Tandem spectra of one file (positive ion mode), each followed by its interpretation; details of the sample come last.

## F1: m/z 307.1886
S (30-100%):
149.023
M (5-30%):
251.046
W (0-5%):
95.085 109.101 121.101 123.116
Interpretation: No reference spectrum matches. Formula: undetermined. It comes off at 43.7 min.

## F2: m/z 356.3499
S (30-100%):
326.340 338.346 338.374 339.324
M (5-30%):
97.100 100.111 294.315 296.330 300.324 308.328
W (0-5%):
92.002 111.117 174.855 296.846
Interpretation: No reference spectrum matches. Formula: undetermined. Low-mass fragments fit 100.111 C6H14N+, 97.100 C7H13+. It comes off at 43.8 min.

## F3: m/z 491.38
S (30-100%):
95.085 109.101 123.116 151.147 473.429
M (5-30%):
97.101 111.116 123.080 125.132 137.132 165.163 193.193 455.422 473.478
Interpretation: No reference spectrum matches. Formula: undetermined. Low-mass fragments fit 123.116 C9H15+, 109.101 C8H13+, 95.085 C7H11+. It comes off at 43.7 min.

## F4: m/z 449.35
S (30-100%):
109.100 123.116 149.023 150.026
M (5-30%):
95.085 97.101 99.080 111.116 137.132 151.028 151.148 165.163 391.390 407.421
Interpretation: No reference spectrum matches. Formula: undetermined. Low-mass fragments fit 151.148 C11H19+, 123.116 C9H15+, 109.100 C8H13+. It comes off at 44.2 min.

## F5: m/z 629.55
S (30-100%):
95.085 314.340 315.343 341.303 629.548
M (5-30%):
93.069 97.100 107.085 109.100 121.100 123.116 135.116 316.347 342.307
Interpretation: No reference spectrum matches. Formula: undetermined. Low-mass fragments fit 121.100 C9H13+, 109.100 C8H13+, 95.085 C7H11+. It comes off at 43.5 min.

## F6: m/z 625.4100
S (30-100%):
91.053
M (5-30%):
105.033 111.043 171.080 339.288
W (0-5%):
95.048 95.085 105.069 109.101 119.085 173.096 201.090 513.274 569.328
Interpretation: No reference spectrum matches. Formula: undetermined. Low-mass fragments fit 111.043 C6H7O2+, 91.053 C7H7+. Possible markers: 91.053 (benzyl or tropylium). It comes off at 43.5 min.

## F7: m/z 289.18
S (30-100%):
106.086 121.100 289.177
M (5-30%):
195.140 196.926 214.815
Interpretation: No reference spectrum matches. Formula: undetermined. Low-mass fragments fit 121.100 C9H13+. It comes off at 44.3 min.

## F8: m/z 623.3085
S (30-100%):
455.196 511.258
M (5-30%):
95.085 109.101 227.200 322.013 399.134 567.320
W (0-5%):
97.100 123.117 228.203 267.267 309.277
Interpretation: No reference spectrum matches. Formula: undetermined. Low-mass fragments fit 109.101 C8H13+, 95.085 C7H11+. It comes off at 43.8 min.

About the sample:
Source: Homo sapiens
Mass spectrometer: LTQ Orbitrap Velos
Sample metadata: method: lipidomics, positive mode, HSS T3 column, LTQ Orbitrap Velos; treatment: mock infection; extract: MPLEx chloroform phase (lipids); time: 0 h; material: primary human microvascular endothelial cells
Data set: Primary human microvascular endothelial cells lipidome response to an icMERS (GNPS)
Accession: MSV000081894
